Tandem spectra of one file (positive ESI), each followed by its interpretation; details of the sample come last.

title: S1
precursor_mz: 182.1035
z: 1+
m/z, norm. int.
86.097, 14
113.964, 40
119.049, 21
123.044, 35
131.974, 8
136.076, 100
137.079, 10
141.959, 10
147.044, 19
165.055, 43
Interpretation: Low-mass fragments fit 136.076 C8H10NO+, 123.044 C7H7O2+. Often a marker: 136.076 (tyrosine immonium); isomers are possible. Retention time: 0.4 min.

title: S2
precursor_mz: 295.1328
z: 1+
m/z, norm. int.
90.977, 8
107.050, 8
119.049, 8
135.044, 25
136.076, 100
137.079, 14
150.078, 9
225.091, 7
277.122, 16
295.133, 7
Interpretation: The ion is C19H19O3+. A better scan would help confirm this. Much of the strong signal is not assigned to this ion. Retention time: 2.0 min.

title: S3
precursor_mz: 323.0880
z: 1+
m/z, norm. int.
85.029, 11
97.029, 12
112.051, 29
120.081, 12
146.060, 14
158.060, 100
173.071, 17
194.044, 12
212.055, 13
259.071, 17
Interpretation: Low-mass fragments fit 158.060 C10H8NO+, 146.060 C9H8NO+, 120.081 C8H10N+, 112.051 C4H6N3O+, 97.029 C5H5O2+. Retention time: 0.6 min.

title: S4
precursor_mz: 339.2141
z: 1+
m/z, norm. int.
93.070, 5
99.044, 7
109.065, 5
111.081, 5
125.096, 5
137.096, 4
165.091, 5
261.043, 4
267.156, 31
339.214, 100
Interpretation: Low-mass fragments fit 137.096 C9H13O+, 125.096 C8H13O+, 111.081 C7H11O+, 109.065 C7H9O+, 99.044 C5H7O2+, 93.070 C7H9+. Retention time: 3.0 min.

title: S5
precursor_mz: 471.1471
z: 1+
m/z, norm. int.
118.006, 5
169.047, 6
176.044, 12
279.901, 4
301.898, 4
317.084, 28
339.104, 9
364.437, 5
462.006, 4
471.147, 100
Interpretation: C19H28NaO12+; most likely C19H28O12 as [M+Na]+. No structure assigned. Retention time: 2.3 min.

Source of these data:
Source: Homo sapiens
Acquired on: Q Exactive
Study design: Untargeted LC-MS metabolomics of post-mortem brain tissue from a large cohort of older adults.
This injection: material: brain tissue
Data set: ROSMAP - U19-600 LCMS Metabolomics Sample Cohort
